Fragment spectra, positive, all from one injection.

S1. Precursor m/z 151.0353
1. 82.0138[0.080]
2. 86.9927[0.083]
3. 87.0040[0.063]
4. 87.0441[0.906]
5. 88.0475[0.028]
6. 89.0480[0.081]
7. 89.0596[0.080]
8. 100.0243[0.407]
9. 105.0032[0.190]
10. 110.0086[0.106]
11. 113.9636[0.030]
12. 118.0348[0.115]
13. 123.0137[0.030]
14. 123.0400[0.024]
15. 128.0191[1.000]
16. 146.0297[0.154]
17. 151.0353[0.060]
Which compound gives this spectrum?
Reads as magnesium adduct ion (MgC5H7N2O2+). A better scan would help confirm this. Retention time: 0.8 min.

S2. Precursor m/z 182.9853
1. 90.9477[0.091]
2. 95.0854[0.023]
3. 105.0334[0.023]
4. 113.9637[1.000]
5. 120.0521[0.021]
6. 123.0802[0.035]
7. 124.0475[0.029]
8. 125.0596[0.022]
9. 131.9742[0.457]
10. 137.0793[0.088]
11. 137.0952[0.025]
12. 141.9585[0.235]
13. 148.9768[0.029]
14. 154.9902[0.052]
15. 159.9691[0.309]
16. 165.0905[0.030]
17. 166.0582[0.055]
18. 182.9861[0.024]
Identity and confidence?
Likely inorganic or metal-containing ion. A better scan would help confirm this. Retention time: 1.0 min.

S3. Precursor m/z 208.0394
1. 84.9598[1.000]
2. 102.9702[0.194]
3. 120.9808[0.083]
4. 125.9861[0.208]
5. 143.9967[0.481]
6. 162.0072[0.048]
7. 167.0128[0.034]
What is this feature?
Reads as calcium adduct ion (CaC7H10N3O2+). Retention time: 0.8 min.

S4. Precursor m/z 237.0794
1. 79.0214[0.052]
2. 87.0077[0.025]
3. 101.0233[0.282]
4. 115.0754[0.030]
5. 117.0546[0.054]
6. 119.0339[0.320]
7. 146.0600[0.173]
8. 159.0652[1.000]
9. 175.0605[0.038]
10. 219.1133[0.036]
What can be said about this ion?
Fragments with one fitting formula: 159.0652 C7H11O4+, 119.0339 C4H7O4+, 117.0546 C5H9O3+, 101.0233 C4H5O3+. Formula candidates: C9H17O5S+ 0.43. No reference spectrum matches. Retention time: 1.0 min.

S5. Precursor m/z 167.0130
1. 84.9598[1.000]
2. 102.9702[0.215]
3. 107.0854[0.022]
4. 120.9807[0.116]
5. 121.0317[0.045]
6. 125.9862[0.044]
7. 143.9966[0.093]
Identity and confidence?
Likely inorganic or metal-containing ion. Retention time: 0.9 min.

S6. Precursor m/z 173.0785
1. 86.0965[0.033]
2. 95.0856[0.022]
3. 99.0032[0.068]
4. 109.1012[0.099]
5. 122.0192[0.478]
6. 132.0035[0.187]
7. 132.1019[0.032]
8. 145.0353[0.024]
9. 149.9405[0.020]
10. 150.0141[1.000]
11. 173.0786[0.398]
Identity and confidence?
Best ion formula, uncertain: C6H14NaO4+. A better scan would help confirm this. Much of the strong signal is not assigned to this ion. Retention time: 1.1 min.

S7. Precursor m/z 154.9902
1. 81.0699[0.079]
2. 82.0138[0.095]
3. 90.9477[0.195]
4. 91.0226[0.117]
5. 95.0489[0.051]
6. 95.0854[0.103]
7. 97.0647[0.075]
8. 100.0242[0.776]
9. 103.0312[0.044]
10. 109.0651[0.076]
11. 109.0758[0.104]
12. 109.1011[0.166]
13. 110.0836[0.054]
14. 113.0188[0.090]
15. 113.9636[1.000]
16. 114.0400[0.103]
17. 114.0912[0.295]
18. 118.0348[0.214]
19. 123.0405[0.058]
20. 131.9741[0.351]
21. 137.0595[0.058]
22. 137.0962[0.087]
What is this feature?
Reads as iron adduct ion (FeC4H7N2O+). Retention time: 0.8 min.

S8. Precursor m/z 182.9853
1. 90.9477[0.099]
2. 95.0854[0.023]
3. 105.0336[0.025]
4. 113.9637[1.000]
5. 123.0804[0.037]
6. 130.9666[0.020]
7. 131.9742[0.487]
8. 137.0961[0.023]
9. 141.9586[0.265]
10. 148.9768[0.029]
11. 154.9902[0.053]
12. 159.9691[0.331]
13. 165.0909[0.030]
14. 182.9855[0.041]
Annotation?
Likely inorganic or metal-containing ion. A better scan would help confirm this. Retention time: 1.1 min.

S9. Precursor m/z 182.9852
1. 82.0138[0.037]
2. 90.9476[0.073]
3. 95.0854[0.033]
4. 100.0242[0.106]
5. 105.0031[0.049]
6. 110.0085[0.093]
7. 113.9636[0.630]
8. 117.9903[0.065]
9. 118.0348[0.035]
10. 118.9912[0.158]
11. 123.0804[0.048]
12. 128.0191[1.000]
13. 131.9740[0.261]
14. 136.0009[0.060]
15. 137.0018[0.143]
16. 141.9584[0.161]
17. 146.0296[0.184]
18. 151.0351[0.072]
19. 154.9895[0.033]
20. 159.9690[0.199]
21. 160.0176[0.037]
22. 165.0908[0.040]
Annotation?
Likely inorganic or metal-containing ion. A better scan would help confirm this. Retention time: 0.8 min.

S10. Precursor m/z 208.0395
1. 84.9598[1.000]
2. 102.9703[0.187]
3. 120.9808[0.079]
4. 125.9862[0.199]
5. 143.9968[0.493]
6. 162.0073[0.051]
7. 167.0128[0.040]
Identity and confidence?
Reads as calcium adduct ion (CaC7H10N3O2+). Retention time: 1.1 min.

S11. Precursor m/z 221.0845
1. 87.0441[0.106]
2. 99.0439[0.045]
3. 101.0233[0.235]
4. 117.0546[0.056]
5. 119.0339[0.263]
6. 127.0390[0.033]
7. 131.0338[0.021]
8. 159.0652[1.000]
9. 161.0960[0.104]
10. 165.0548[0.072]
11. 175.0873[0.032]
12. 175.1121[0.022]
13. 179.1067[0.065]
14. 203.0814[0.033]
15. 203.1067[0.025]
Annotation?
Best ion formula, uncertain: C9H17O4S+. Retention time: 1.2 min.
Peak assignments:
  87.0441 = C4H7O2+
  99.0439 = C5H7O2+
  101.0233 = C4H5O3+
  117.0546 = C5H9O3+
  119.0339 = C4H7O4+
  159.0652 = C7H11O4+
Chance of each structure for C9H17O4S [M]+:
  COC(=O)CC(=O)OCCC[S+](C)C (in silico) 0.10
  C[S+](C)CCCOC(=O)CCC(=O)O (in silico) 0.03
  not listed 0.87

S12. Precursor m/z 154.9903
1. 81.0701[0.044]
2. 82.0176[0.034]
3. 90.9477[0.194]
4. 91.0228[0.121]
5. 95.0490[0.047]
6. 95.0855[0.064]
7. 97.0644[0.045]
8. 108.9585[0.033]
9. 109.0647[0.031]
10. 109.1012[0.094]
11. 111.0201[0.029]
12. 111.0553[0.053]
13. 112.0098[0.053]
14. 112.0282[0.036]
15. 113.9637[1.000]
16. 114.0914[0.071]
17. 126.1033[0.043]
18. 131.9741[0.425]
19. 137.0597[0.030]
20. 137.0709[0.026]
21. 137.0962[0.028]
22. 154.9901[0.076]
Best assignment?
Reads as iron adduct ion (FeC4H7N2O+). Retention time: 1.0 min.

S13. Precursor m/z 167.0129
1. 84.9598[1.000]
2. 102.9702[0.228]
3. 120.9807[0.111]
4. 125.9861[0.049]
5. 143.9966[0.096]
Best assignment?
Likely inorganic or metal-containing ion. Retention time: 0.8 min.

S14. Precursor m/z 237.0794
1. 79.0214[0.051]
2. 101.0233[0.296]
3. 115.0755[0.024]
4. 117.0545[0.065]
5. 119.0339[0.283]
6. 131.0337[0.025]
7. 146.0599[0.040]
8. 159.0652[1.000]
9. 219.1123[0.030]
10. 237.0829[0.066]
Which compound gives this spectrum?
Fragments with one fitting formula: 159.0652 C7H11O4+, 119.0339 C4H7O4+, 117.0545 C5H9O3+, 101.0233 C4H5O3+. Formula candidates: C9H17O5S+ 0.47. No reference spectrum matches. Retention time: 1.1 min.

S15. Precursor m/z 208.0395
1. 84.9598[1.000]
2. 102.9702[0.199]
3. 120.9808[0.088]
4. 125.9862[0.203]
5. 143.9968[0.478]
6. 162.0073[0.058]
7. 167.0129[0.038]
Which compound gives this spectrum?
Reads as calcium adduct ion (CaC7H10N3O2+). Retention time: 1.0 min.

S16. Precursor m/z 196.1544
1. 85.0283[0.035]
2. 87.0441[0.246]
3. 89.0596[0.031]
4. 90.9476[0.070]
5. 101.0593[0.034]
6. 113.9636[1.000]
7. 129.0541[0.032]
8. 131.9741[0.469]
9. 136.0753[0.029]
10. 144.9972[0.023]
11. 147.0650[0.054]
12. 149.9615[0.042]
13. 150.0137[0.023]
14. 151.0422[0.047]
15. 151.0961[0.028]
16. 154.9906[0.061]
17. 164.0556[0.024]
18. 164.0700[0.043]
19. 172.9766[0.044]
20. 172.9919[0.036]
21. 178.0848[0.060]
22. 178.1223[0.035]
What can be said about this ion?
Likely inorganic or metal-containing ion. A better scan would help confirm this. Retention time: 1.2 min.

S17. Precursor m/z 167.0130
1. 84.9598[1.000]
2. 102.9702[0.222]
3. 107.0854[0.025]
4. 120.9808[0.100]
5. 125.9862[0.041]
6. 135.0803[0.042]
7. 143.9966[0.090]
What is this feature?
Likely inorganic or metal-containing ion. Retention time: 1.0 min.

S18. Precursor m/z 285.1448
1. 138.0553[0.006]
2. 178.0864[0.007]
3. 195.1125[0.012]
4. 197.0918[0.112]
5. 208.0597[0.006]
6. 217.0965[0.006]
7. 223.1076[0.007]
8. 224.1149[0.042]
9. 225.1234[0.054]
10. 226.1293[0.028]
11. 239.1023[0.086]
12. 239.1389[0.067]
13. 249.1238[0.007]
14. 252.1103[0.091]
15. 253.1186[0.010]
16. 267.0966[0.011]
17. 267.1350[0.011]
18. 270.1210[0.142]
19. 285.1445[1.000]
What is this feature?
[M+H]+ of C13H20N2O5, probably Palythene, CC=CNC1=C(OC)C(=NCC(=O)O)CC(O)(CO)C1. Retention time: 1.0 min.
Peak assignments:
  138.0553 = C7H8NO2+
  178.0864 = C10H12NO2+
  195.1125 = C10H15N2O2+
  197.0918 = C9H13N2O3+
  208.0597 = C10H10NO4+
  217.0965 = C12H13N2O2+
  223.1076 = C11H15N2O3+
  224.1149 = C11H16N2O3+•
  225.1234 = C11H17N2O3+
  239.1023 = C11H15N2O4+
  239.1389 = C12H19N2O3+
  249.1238 = C13H17N2O3+
  252.1103 = C12H16N2O4+•
  253.1186 = C12H17N2O4+
  270.1210 = C12H18N2O5+•
  285.1445 = C13H21N2O5+ (precursor)
Chance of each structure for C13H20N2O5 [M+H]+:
  Palythene, CC=CNC1=C(OC)C(=NCC(=O)O)CC(O)(CO)C1 0.76
  not listed 0.24

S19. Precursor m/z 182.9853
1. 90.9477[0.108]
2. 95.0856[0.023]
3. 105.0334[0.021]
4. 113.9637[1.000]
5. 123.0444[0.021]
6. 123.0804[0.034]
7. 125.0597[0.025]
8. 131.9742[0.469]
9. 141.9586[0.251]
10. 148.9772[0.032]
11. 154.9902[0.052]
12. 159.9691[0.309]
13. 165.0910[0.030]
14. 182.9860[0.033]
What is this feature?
Likely inorganic or metal-containing ion. A better scan would help confirm this. Retention time: 1.1 min.

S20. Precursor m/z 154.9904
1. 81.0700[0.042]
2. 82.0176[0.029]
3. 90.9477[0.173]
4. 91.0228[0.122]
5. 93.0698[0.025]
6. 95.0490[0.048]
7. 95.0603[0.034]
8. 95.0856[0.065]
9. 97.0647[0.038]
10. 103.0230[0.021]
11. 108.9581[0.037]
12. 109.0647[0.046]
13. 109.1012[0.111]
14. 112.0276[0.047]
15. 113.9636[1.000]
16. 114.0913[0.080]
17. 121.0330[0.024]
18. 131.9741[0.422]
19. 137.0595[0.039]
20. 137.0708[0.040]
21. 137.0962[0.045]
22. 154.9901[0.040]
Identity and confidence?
Reads as iron adduct ion (FeC4H7N2O+). Retention time: 0.9 min.

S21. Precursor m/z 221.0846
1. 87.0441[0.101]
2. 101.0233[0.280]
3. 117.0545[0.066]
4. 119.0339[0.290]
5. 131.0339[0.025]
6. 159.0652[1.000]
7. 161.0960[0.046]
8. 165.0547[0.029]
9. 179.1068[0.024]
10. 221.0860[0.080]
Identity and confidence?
Best ion formula, uncertain: C9H17O4S+. Retention time: 1.0 min.
Peak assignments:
  87.0441 = C4H7O2+
  101.0233 = C4H5O3+
  117.0545 = C5H9O3+
  119.0339 = C4H7O4+
  159.0652 = C7H11O4+
  221.0860 = C9H17O4S+ (precursor)
Chance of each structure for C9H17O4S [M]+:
  COC(=O)CC(=O)OCCC[S+](C)C (in silico) 0.10
  C[S+](C)CCCOC(=O)CCC(=O)O (in silico) 0.03
  not listed 0.87

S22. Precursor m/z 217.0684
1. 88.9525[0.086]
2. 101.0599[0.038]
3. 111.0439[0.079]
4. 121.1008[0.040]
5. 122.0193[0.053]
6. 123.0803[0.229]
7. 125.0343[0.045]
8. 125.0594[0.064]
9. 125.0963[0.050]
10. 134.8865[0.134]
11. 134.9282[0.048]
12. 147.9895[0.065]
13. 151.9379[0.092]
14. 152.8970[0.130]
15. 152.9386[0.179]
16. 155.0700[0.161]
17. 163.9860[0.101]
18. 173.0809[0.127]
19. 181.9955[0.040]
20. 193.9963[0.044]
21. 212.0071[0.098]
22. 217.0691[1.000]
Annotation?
Fragments with one fitting formula: 125.0594 C7H9O2+, 125.0343 C5H5N2O2+, 101.0599 C5H9O2+. No confident formula. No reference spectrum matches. Retention time: 0.8 min.

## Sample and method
Source given for the study: environmental samples
MS platform: Q Exactive
Preparation in this study: PPL solid-phase extraction of seawater DOM acidified to different pH; non-targeted LC-MS/MS on Q Exactive.
Material: seawater dissolved organic matter
Setting: coastal pier, seawater
Extract: PPL solid-phase extraction at pH 3
Treatment: sample pH 3 before extraction
Data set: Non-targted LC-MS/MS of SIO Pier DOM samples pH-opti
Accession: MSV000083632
